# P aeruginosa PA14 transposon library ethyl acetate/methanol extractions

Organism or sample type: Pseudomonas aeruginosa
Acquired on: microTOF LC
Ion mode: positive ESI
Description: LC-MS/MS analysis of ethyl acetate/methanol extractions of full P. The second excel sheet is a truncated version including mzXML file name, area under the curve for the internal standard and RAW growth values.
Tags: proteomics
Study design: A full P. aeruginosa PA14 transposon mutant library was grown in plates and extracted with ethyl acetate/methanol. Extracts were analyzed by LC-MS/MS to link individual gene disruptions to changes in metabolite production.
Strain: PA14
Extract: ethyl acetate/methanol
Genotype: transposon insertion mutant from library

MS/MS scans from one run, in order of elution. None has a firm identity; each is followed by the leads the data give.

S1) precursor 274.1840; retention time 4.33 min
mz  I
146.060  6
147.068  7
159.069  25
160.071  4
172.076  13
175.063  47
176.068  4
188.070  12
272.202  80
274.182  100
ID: C17H24NO2+; most likely C17H23NO2 as [M+H]+. No structure assigned. Class: Quinolines and derivatives. Estimated probability 0.99.
Ranked candidates for C17H23NO2 [M+H]+: 1-hydroxy-2-octylquinolin-4-one, CCCCCCCCc1cc(=O)c2ccccc2n1O: 0.11 | 3-hydroxy-2-octyl-1H-quinolin-4-one, CCCCCCCCc1nc2ccccc2c(O)c1O (in silico): 0.11 | 2-heptyl-1-methoxy-4(1H)-quinolinone, CCCCCCCc1cc(=O)c2ccccc2n1OC: 0.07 | CCCCCCCc1[nH]c2ccccc2c(=O)c1OC (in silico): 0.03 | not listed: 0.68
Fragment ions: 146.060 C9H8NO+ (C8H16O lost) | 172.076 C11H10NO+ (C6H14O lost) | 188.070 C11H10NO2+ (C6H14 lost) | 274.182 C17H24NO2+ (precursor)

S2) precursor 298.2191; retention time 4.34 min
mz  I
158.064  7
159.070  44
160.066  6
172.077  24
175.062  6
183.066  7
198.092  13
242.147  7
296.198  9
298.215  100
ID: Tentative composition C20H28NO+.

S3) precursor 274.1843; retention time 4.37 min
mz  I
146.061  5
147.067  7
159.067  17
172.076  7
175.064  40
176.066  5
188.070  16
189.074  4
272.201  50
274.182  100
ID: C17H24NO2+; most likely C17H23NO2 as [M+H]+. No structure assigned. Class: Quinolines and derivatives. Estimated probability 0.99.
Ranked candidates for C17H23NO2 [M+H]+: 1-hydroxy-2-octylquinolin-4-one, CCCCCCCCc1cc(=O)c2ccccc2n1O: 0.11 | 3-hydroxy-2-octyl-1H-quinolin-4-one, CCCCCCCCc1nc2ccccc2c(O)c1O (in silico): 0.11 | 2-heptyl-1-methoxy-4(1H)-quinolinone, CCCCCCCc1cc(=O)c2ccccc2n1OC: 0.07 | CCCCCCCc1[nH]c2ccccc2c(=O)c1OC (in silico): 0.03 | not listed: 0.68
Fragment ions: 146.061 C9H8NO+ (C8H16O lost) | 172.076 C11H10NO+ (C6H14O lost) | 188.070 C11H10NO2+ (C6H14 lost) | 274.182 C17H24NO2+ (precursor)

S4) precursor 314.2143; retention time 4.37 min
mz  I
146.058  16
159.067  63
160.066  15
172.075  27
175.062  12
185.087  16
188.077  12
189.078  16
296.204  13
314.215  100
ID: Tentative composition C20H28NO2+. Estimated probability 0.60.
Fragment ions: 172.075 C11H10NO+ (C9H18O lost) | 296.204 C20H26NO+ (H2O lost) | 314.215 C20H28NO2+ (precursor)

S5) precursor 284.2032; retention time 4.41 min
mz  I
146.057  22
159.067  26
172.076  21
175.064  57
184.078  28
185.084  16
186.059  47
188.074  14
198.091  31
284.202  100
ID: Reads as calcium adduct ion (CaC13H30N3O+). Estimated probability 0.91.

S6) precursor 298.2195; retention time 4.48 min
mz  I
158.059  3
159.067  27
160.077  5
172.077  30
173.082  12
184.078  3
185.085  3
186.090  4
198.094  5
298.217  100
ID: Tentatively CCCCCCCCC=CCc1cc(=O)c2ccccc2[nH]1 or a related isomer (C20H27NO, [M+H]+). Class: Quinolines and derivatives. Estimated probability 0.51.
Ranked candidates for C20H27NO [M+H]+: CCCCCCCCC=CCc1cc(=O)c2ccccc2[nH]1: 0.51 | 2-[(E)-dec-1-enyl]-1-methylquinolin-4-one, CCCCCCCCC=Cc1cc(=O)c2ccccc2n1C: 0.06 | 2-octyl-1-prop-1-enylquinolin-4-one, CC=Cn1c(CCCCCCCC)cc(=O)c2ccccc21: 0.04 | not listed: 0.39
Fragment ions: 158.059 C10H8NO+ (C10H20 lost) | 160.077 C10H10NO+ (C10H18 lost) | 172.077 C11H10NO+ (C9H18 lost) | 186.090 C12H12NO+ (C8H16 lost) | 298.217 C20H28NO+ (precursor)

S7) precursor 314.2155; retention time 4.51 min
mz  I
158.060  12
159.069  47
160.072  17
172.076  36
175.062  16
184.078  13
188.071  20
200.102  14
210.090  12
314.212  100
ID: C20H28NO2+; most likely C20H27NO2 as [M+H]+. No structure assigned. Class: Quinolines and derivatives. Estimated probability 0.89.
Ranked candidates for C20H27NO2 [M+H]+: 2-((Z)-undec-4'-enyl)-4-hydroxyquinoline N-oxide, CCCCCCC=CCCCc1cc(O)c2ccccc2[n+]1[O-]: 0.30 | not listed: 0.70
Fragment ions: 158.060 C10H8NO+ (C10H20O lost) | 172.076 C11H10NO+ (C9H18O lost) | 188.071 C11H10NO2+ (C9H18 lost) | 314.212 C20H28NO2+ (precursor)

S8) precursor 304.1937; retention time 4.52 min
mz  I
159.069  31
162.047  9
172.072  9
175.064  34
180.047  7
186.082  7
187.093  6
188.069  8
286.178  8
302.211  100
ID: Tentative composition C18H26NO3+. A better scan would help confirm this.

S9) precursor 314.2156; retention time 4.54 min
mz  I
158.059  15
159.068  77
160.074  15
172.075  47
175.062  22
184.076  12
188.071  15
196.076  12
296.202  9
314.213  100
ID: C20H28NO2+; most likely C20H27NO2 as [M+H]+. No structure assigned. Estimated probability 0.88.
Ranked candidates for C20H27NO2 [M+H]+: 2-((Z)-undec-4'-enyl)-4-hydroxyquinoline N-oxide, CCCCCCC=CCCCc1cc(O)c2ccccc2[n+]1[O-]: 0.30 | not listed: 0.70
Fragment ions: 158.059 C10H8NO+ (C10H20O lost) | 172.075 C11H10NO+ (C9H18O lost) | 184.076 C12H10NO+ (C8H18O lost) | 188.071 C11H10NO2+ (C9H18 lost) | 296.202 C20H26NO+ (H2O lost) | 314.213 C20H28NO2+ (precursor)

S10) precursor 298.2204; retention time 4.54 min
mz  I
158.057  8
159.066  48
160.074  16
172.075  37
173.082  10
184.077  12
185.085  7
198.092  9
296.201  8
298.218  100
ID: Tentative composition C20H28NO+. A better scan would help confirm this. Estimated probability 0.62.
Fragment ions: 160.074 C10H10NO+ (C10H18 lost) | 172.075 C11H10NO+ (C9H18 lost) | 184.077 C12H10NO+ (C8H18 lost) | 198.092 C13H12NO+ (C7H16 lost) | 298.218 C20H28NO+ (precursor)

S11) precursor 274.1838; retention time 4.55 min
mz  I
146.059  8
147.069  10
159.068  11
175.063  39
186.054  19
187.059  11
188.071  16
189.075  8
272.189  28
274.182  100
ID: Reads as calcium adduct ion (CaC16H28N+). Estimated probability 0.61.

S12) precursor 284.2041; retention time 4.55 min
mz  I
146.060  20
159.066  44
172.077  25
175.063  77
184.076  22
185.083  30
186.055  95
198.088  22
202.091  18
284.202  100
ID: C19H26NO+; most likely C19H25NO as [M+H]+. No structure assigned. Much of the strong signal is not assigned to this ion.

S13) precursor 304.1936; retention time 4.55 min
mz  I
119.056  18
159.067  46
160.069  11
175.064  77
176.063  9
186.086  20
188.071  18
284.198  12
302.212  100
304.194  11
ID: The ion is C18H26NO3+. Class: Quinolines and derivatives. A better scan would help confirm this. Estimated probability 0.91.
Fragment ions: 188.071 C11H10NO2+ (C7H16O lost)

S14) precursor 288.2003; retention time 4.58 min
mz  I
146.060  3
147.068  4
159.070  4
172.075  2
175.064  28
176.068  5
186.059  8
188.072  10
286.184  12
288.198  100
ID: Reads as calcium adduct ion (CaC17H30N+). Estimated probability 0.56.

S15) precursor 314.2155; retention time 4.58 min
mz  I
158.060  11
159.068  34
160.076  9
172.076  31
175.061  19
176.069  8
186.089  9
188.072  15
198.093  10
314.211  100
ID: Tentative composition C20H28NO2+. Estimated probability 0.74.
Ranked candidates for C20H27NO2 [M+H]+: 1-hydroxy-2-[(Z)-undec-4-enyl]quinolin-4-one, CCCCCCC=CCCCc1cc(=O)c2ccccc2n1O: 0.07 | 1-methoxy-3-methyl-2-[(E)-non-2-enyl]quinolin-4-one, CCCCCCC=CCc1c(C)c(=O)c2ccccc2n1OC: 0.05 | not listed: 0.88
Fragment ions: 158.060 C10H8NO+ (C10H20O lost) | 160.076 C10H10NO+ (C10H18O lost) | 172.076 C11H10NO+ (C9H18O lost) | 176.069 C10H10NO2+ (C10H18 lost) | 188.072 C11H10NO2+ (C9H18 lost) | 198.093 C13H12NO+ (C7H16O lost) | 314.211 C20H28NO2+ (precursor)

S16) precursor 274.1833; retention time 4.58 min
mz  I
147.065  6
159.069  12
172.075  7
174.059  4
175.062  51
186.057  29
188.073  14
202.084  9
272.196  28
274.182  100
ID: Reads as calcium adduct ion (CaC16H28N+). Estimated probability 0.61.

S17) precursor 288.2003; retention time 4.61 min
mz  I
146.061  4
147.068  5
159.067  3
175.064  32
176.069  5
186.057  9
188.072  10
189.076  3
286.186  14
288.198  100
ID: Reads as magnesium adduct ion (MgC14H29N2ONa+). Estimated probability 0.58.

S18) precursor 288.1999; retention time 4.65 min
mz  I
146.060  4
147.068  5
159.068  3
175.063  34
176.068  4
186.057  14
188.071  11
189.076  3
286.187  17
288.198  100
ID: Reads as magnesium adduct ion (MgC14H29N2ONa+). Estimated probability 0.58.

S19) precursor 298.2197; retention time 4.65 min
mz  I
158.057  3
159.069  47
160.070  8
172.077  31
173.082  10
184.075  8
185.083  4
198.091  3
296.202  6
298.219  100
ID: Tentatively CCCCCCCCC=CCc1cc(=O)c2ccccc2[nH]1 or a related isomer (C20H27NO, [M+H]+). Class: Quinolines and derivatives. Estimated probability 0.51.
Ranked candidates for C20H27NO [M+H]+: CCCCCCCCC=CCc1cc(=O)c2ccccc2[nH]1: 0.51 | 2-[(E)-dec-1-enyl]-1-methylquinolin-4-one, CCCCCCCCC=Cc1cc(=O)c2ccccc2n1C: 0.06 | 2-octyl-1-prop-1-enylquinolin-4-one, CC=Cn1c(CCCCCCCC)cc(=O)c2ccccc21: 0.04 | not listed: 0.39
Fragment ions: 172.077 C11H10NO+ (C9H18 lost) | 184.075 C12H10NO+ (C8H18 lost) | 198.091 C13H12NO+ (C7H16 lost) | 298.219 C20H28NO+ (precursor)

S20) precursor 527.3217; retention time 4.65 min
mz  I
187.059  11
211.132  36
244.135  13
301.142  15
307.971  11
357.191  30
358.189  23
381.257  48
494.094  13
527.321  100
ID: Tentatively Rha-C10-C10, CCCCCCCC(CC(=O)O)OC(=O)CC(CCCCCCC)OC1OC(C)C(O)C(O)C1O or a related isomer (C26H48O9, [M+Na]+). Estimated probability 0.56.
Ranked candidates for C26H48O9 [M+Na]+: Rha-C10-C10, CCCCCCCC(CC(=O)O)OC(=O)CC(CCCCCCC)OC1OC(C)C(O)C(O)C1O: 0.56 | not listed: 0.44
Fragment ions: 381.257 C20H38NaO5+ (C6H10O4 lost) | 527.321 C26H48NaO9+ (precursor)

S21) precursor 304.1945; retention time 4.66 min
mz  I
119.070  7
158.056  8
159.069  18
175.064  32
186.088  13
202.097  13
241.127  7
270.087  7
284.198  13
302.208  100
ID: Tentative composition C18H26NO3+. A better scan would help confirm this. Much of the strong signal is not assigned to this ion.

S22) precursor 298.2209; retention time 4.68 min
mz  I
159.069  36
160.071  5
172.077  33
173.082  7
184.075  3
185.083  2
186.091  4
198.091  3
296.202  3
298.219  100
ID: Tentatively CCCCCCCCC=CCc1cc(=O)c2ccccc2[nH]1 or a related isomer (C20H27NO, [M+H]+). Class: Quinolines and derivatives. Estimated probability 0.53.
Ranked candidates for C20H27NO [M+H]+: CCCCCCCCC=CCc1cc(=O)c2ccccc2[nH]1: 0.53 | 2-[(E)-dec-1-enyl]-1-methylquinolin-4-one, CCCCCCCCC=Cc1cc(=O)c2ccccc2n1C: 0.06 | 2-octyl-1-prop-1-enylquinolin-4-one, CC=Cn1c(CCCCCCCC)cc(=O)c2ccccc21: 0.04 | not listed: 0.37
Fragment ions: 172.077 C11H10NO+ (C9H18 lost) | 184.075 C12H10NO+ (C8H18 lost) | 186.091 C12H12NO+ (C8H16 lost) | 198.091 C13H12NO+ (C7H16 lost) | 298.219 C20H28NO+ (precursor)

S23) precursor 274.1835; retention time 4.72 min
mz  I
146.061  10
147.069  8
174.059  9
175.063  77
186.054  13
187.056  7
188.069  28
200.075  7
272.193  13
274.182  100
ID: Reads as calcium adduct ion (CaC16H28N+). Estimated probability 0.61.

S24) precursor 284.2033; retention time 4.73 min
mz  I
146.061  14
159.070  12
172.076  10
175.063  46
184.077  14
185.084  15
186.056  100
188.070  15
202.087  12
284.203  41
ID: Tentative composition C19H26NO+. A better scan would help confirm this. Much of the strong signal is not assigned to this ion.

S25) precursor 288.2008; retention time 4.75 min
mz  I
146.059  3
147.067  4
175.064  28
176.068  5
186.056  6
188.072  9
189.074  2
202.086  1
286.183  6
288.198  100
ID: Reads as magnesium adduct ion (MgC14H29N2ONa+). Estimated probability 0.58.

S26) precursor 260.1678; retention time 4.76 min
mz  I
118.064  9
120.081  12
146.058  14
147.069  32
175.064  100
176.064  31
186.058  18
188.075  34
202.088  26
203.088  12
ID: C16H22NO2+; most likely C16H21NO2 as [M+H]+. No structure assigned. Estimated probability 0.76.
Ranked candidates for C16H21NO2 [M+H]+: 2-heptyl-3-hydroxy-4(1H)-Quinolone, CCCCCCCc1nc2ccccc2c(O)c1O: 0.37 | not listed: 0.63
Fragment ions: 118.064 C8H8N+ (C8H14O2 lost) | 120.081 C8H10N+ (C8H12O2 lost) | 202.088 C12H12NO2+ (C4H10 lost)

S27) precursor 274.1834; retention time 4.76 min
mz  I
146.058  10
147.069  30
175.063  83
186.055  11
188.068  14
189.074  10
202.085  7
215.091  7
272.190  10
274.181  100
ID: Tentative composition C17H24NO2+. A better scan would help confirm this. Estimated probability 0.77.
Ranked candidates for C17H23NO2 [M+H]+: 3-hydroxy-2-octyl-1H-quinolin-4-one, CCCCCCCCc1nc2ccccc2c(O)c1O (in silico): 0.08 | 1-hydroxy-2-octylquinolin-4-one, CCCCCCCCc1cc(=O)c2ccccc2n1O: 0.04 | not listed: 0.88
Fragment ions: 146.058 C9H8NO+ (C8H16O lost) | 202.085 C12H12NO2+ (C5H12 lost) | 274.181 C17H24NO2+ (precursor)

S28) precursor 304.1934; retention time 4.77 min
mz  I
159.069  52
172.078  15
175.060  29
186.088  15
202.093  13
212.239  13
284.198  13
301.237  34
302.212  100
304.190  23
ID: Tentative composition C18H26NO3+. A better scan would help confirm this. Much of the strong signal is not assigned to this ion.

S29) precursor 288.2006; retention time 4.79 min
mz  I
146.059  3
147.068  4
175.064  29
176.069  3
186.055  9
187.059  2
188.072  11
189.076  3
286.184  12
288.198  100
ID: Reads as calcium adduct ion (CaC17H30N+). Estimated probability 0.56.

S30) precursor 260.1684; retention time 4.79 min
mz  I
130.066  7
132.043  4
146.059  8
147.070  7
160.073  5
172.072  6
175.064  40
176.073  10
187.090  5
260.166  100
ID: Reads as calcium adduct ion (CaC15H26N+). A better scan would help confirm this. Estimated probability 0.69.

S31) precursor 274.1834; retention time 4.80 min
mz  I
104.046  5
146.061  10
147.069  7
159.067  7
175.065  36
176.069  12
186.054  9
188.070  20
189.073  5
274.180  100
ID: Tentative composition C17H24NO2+. A better scan would help confirm this.

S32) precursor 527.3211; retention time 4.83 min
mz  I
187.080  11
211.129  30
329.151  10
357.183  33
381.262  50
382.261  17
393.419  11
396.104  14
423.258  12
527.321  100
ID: Tentatively Rha-C10-C10, CCCCCCCC(CC(=O)O)OC(=O)CC(CCCCCCC)OC1OC(C)C(O)C(O)C1O or a related isomer (C26H48O9, [M+Na]+).

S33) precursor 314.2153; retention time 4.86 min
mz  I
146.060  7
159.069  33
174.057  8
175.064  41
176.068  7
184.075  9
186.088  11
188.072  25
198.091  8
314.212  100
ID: C20H28NO2+; most likely C20H27NO2 as [M+H]+. No structure assigned. Estimated probability 0.72.
Fragment ions: 146.060 C9H8NO+ (C11H20O lost) | 174.057 C10H8NO2+ (C10H20 lost) | 184.075 C12H10NO+ (C8H18O lost) | 188.072 C11H10NO2+ (C9H18 lost) | 198.091 C13H12NO+ (C7H16O lost) | 314.212 C20H28NO2+ (precursor)

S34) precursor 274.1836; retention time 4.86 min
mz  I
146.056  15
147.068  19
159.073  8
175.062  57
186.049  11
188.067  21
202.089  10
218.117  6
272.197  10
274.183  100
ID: C17H24NO2+; most likely C17H23NO2 as [M+H]+. No structure assigned. A better scan would help confirm this. Estimated probability 0.77.
Ranked candidates for C17H23NO2 [M+H]+: 1-hydroxy-2-octylquinolin-4-one, CCCCCCCCc1cc(=O)c2ccccc2n1O: 0.08 | 3-hydroxy-2-octyl-1H-quinolin-4-one, CCCCCCCCc1nc2ccccc2c(O)c1O (in silico): 0.07 | 4-hydroxy-3-octyl-1H-quinolin-2-one, CCCCCCCCc1c(O)c2ccccc2[nH]c1=O: 0.03 | 2-heptyl-1-methoxy-4(1H)-quinolinone, CCCCCCCc1cc(=O)c2ccccc2n1OC: 0.03 | not listed: 0.79
Fragment ions: 202.089 C12H12NO2+ (C5H12 lost) | 218.117 C13H16NO2+ (C4H8 lost) | 274.183 C17H24NO2+ (precursor)
